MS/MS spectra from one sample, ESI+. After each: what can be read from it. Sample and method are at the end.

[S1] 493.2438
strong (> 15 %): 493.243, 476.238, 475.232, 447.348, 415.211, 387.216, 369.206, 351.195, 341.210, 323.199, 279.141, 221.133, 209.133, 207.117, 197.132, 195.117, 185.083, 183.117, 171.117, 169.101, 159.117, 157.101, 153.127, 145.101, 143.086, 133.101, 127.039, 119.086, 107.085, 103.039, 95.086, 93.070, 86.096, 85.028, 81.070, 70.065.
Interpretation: Neutral losses: H2O to 475.232. By mass alone: 171.117 C13H15+, 169.101 C13H13+, 159.117 C12H15+, 157.101 C12H13+, 145.101 C11H13+, 143.086 C11H11+, 133.101 C10H13+, 119.086 C9H11+, 107.085 C8H11+, 103.039 C4H7O3+, 95.086 C7H11+, 93.070 C7H9+, 86.096 C5H12N+, 85.028 C4H5O2+, 81.070 C6H9+, 70.065 C4H8N+. Commonly read as 86.096 (leucine or isoleucine immonium), 70.065 (proline immonium), though other structures fit. It comes off at 138 s.

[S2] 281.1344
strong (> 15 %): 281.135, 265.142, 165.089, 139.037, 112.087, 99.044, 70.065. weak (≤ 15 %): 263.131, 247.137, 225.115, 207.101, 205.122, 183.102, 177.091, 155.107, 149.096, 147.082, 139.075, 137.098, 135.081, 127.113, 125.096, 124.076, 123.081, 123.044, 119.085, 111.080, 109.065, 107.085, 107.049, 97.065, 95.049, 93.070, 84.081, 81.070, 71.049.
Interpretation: By mass alone: 119.085 C9H11+, 107.085 C8H11+, 93.070 C7H9+, 84.081 C5H10N+, 81.070 C6H9+, 70.065 C4H8N+. Commonly read as 70.065 (proline immonium), though other structures fit. It comes off at 138 s.

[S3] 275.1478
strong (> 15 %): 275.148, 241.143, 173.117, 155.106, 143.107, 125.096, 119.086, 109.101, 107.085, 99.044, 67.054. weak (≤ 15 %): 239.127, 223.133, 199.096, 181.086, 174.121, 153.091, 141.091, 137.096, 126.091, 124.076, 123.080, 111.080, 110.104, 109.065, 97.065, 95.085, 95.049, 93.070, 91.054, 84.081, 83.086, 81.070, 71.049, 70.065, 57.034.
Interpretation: Ion C13H23O6+, likely [M+H]+ of C13H22O6; structure open. Estimated probability 0.74. It comes off at 139 s.
Peak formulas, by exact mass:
- 57.034 C3H5O+
- 67.054 C5H7+
- 71.049 C4H7O+
- 81.070 C6H9+ (loss of C7H14O6)
- 83.086 C6H11+ (loss of C7H12O6)
- 91.054 C7H7+ (loss of C6H16O6)
- 93.070 C7H9+ (loss of C6H14O6)
- 95.049 C6H7O+ (loss of C7H16O5)
- 95.085 C7H11+ (loss of C6H12O6)
- 97.065 C6H9O+ (loss of C7H14O5)
- 99.044 C5H7O2+ (loss of C8H16O4)
- 107.085 C8H11+ (loss of C5H12O6)
- 109.065 C7H9O+ (loss of C6H14O5)
- 109.101 C8H13+ (loss of C5H10O6)
- 111.080 C7H11O+ (loss of C6H12O5)
- 119.086 C9H11+ (loss of C4H12O6)
- 137.096 C9H13O+ (loss of C4H10O5)
- 141.091 C8H13O2+ (loss of C5H10O4)
- 143.107 C8H15O2+ (loss of C5H8O4)
- 153.091 C9H13O2+ (loss of C4H10O4)
- 155.106 C9H15O2+ (loss of C4H8O4)
- 173.117 C9H17O3+ (loss of C4H6O3)
- 181.086 C10H13O3+ (loss of C3H10O3)
- 199.096 C10H15O4+ (loss of C3H8O2)
- 239.127 C13H19O4+ (loss of 2 H2O)
- 275.148 C13H23O6+ precursor

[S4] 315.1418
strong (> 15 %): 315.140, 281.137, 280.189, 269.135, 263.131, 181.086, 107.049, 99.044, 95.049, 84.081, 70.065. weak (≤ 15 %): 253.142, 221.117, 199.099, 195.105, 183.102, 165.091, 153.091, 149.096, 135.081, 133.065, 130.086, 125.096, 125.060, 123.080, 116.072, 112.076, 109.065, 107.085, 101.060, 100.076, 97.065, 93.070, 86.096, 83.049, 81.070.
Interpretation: Neutral losses: CH2O2 to 269.135. By mass alone: 107.085 C8H11+, 93.070 C7H9+, 86.096 C5H12N+, 84.081 C5H10N+, 81.070 C6H9+, 70.065 C4H8N+. Commonly read as 86.096 (leucine or isoleucine immonium), 84.081 (lysine or pipecolate immonium), 70.065 (proline immonium), though other structures fit. It comes off at 140 s.

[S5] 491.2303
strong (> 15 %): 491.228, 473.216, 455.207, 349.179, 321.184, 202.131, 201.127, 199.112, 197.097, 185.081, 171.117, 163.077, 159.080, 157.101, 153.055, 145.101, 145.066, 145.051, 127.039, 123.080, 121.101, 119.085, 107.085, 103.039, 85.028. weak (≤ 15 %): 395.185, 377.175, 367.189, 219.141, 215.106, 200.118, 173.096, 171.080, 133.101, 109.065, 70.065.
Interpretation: By mass alone: 171.117 C13H15+, 157.101 C12H13+, 145.101 C11H13+, 133.101 C10H13+, 121.101 C9H13+, 119.085 C9H11+, 107.085 C8H11+, 103.039 C4H7O3+, 85.028 C4H5O2+, 70.065 C4H8N+. It comes off at 140 s.

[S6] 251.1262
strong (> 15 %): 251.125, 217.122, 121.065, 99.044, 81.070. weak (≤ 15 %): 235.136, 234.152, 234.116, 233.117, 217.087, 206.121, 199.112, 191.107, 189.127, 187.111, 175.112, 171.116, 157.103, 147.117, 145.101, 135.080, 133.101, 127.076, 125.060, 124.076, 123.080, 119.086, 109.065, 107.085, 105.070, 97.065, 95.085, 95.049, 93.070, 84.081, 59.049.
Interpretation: Neutral losses: CH2O2 + H2O to 187.111. By mass alone: 171.116 C13H15+, 147.117 C11H15+, 145.101 C11H13+, 133.101 C10H13+, 127.076 C7H11O2+, 119.086 C9H11+, 107.085 C8H11+, 105.070 C8H9+, 95.085 C7H11+, 93.070 C7H9+, 84.081 C5H10N+, 81.070 C6H9+, 59.049 C3H7O+. Commonly read as 84.081 (lysine or pipecolate immonium), though other structures fit. It comes off at 141 s.

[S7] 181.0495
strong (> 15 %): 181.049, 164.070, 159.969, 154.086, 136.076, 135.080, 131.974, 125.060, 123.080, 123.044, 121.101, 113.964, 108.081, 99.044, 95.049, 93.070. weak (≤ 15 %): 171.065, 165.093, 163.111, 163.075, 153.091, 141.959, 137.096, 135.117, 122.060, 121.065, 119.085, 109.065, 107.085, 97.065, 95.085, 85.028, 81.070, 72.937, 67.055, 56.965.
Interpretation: Composition C9H9O4+; not identified further. May be an in-source fragment. Much of the strong signal is not assigned to this ion. It comes off at 141 s.

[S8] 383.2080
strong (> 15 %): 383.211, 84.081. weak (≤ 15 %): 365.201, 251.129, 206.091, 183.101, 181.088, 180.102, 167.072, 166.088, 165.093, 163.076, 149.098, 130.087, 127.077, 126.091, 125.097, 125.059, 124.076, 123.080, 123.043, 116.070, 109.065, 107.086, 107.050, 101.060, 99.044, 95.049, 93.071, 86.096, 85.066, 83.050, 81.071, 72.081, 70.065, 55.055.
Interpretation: By mass alone: 130.087 C6H12NO2+, 116.070 C5H10NO2+, 107.086 C8H11+, 107.050 C7H7O+, 101.060 C5H9O2+, 93.071 C7H9+, 86.096 C5H12N+, 85.066 C5H9O+, 84.081 C5H10N+, 83.050 C5H7O+, 81.071 C6H9+, 72.081 C4H10N+, 70.065 C4H8N+, 55.055 C4H7+. Commonly read as 86.096 (leucine or isoleucine immonium), 84.081 (lysine or pipecolate immonium), 70.065 (proline immonium), though other structures fit. It comes off at 141 s.

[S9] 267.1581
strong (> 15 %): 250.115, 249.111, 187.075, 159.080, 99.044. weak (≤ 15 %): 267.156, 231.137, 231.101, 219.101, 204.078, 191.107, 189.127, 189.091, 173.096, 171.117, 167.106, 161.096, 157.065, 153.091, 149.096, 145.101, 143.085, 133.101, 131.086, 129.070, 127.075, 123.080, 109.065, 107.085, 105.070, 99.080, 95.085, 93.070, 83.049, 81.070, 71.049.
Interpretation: Tentative composition C15H23O4+. A better scan would help confirm this. Much of the strong signal is not assigned to this ion. It comes off at 142 s.

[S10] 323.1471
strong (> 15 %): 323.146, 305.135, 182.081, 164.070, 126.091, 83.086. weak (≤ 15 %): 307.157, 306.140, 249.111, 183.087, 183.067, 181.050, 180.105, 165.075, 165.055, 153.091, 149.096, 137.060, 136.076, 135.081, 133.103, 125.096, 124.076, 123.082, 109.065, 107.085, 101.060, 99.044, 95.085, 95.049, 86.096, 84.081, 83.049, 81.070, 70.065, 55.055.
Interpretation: By mass alone: 107.085 C8H11+, 95.085 C7H11+, 86.096 C5H12N+, 84.081 C5H10N+, 83.086 C6H11+, 81.070 C6H9+, 70.065 C4H8N+, 55.055 C4H7+. It comes off at 143 s.

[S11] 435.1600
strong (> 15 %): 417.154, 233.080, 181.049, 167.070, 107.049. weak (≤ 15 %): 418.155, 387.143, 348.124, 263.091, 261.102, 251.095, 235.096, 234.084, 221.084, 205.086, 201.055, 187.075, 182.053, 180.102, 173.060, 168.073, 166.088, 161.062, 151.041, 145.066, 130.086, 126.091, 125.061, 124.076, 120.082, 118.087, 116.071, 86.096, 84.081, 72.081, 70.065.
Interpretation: By mass alone: 116.071 C5H10NO2+, 86.096 C5H12N+, 84.081 C5H10N+, 72.081 C4H10N+, 70.065 C4H8N+. Formula candidates: C17H27N2O11+, score 0.27. It comes off at 144 s.

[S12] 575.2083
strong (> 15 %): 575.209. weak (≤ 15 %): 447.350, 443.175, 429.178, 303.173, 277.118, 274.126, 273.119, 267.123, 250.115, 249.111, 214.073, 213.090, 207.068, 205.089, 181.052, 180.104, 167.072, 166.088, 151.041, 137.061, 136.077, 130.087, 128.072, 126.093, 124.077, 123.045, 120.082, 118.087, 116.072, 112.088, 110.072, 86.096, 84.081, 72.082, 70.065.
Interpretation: Ion C28H36ClN4O5S+, likely [M+H]+ of C28H35ClN4O5S; structure open. Estimated probability 0.75. It comes off at 144 s.
Peak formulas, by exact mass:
- 70.065 C4H8N+
- 72.082 C4H10N+
- 84.081 C5H10N+
- 86.096 C5H12N+
- 110.072 C5H8N3+
- 128.072 C6H10NO2+
- 130.087 C6H12NO2+
- 180.104 C7H18NO2S+
- 205.089 C9H17O3S+
- 274.126 C16H20NOS+
- 575.209 C28H36ClN4O5S+ precursor
Structure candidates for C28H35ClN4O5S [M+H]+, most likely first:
- CCOC(=O)C1=C(CN2CCN(S(=O)(=O)c3ccc(Cl)cc3)C(C)C2)N(C)C(=O)NC1c1cc(C)ccc1C, p=0.38
- CCOC(=O)C1=C(CN2CCN(S(=O)(=O)c3ccc(Cl)cc3)C(C)C2)N(CC)C(=O)NC1c1cccc(C)c1, p=0.10
- something else, p=0.52

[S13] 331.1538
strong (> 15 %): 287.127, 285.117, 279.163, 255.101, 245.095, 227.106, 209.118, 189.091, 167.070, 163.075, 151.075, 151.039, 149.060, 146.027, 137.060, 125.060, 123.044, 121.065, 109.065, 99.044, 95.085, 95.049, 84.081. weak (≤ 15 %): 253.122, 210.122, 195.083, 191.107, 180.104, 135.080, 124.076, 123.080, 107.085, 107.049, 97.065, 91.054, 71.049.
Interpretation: By mass alone: 124.076 C7H10NO+, 107.085 C8H11+, 95.085 C7H11+, 91.054 C7H7+, 84.081 C5H10N+. Commonly read as 84.081 (lysine or pipecolate immonium), though other structures fit. It comes off at 145 s.

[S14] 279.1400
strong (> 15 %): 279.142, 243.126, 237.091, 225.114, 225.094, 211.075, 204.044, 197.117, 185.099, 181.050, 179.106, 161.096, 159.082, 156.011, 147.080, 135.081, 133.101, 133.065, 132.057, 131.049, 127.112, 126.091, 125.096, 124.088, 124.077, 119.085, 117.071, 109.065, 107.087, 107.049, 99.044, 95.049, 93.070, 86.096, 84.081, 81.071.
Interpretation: By mass alone: 133.101 C10H13+, 119.085 C9H11+, 93.070 C7H9+, 81.071 C6H9+. It comes off at 149 s.

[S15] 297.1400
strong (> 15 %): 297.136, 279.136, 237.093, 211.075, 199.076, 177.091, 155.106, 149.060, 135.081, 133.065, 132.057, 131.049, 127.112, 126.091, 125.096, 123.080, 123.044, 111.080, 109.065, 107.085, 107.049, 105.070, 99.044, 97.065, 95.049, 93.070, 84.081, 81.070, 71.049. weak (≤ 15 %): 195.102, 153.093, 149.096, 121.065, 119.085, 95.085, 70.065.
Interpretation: By mass alone: 119.085 C9H11+, 107.085 C8H11+, 105.070 C8H9+, 95.085 C7H11+, 93.070 C7H9+, 84.081 C5H10N+, 81.070 C6H9+, 70.065 C4H8N+. Commonly read as 84.081 (lysine or pipecolate immonium), though other structures fit. It comes off at 150 s.

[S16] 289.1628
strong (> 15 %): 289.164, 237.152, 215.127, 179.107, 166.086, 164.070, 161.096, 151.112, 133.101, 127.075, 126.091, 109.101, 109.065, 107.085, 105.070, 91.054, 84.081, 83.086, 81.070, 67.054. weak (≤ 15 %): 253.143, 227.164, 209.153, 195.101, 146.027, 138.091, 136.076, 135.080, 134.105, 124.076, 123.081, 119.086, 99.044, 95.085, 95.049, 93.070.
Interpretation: Neutral losses: 2 H2O to 253.143. By mass alone: 133.101 C10H13+, 119.086 C9H11+, 109.101 C8H13+, 107.085 C8H11+, 105.070 C8H9+, 95.085 C7H11+, 93.070 C7H9+, 91.054 C7H7+, 84.081 C5H10N+, 83.086 C6H11+, 81.070 C6H9+, 67.054 C5H7+. Commonly read as 91.054 (benzyl or tropylium), 84.081 (lysine or pipecolate immonium), though other structures fit. It comes off at 150 s.

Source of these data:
Species: Homo sapiens
MS platform: Q Exactive
Study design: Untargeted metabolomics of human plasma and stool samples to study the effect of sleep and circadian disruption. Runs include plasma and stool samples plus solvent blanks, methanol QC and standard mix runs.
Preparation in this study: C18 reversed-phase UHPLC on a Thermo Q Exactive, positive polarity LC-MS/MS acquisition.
Method: C18 RP-UHPLC, positive mode, Q Exactive
Material: feces
Study: ONR HumanStudy
Accession: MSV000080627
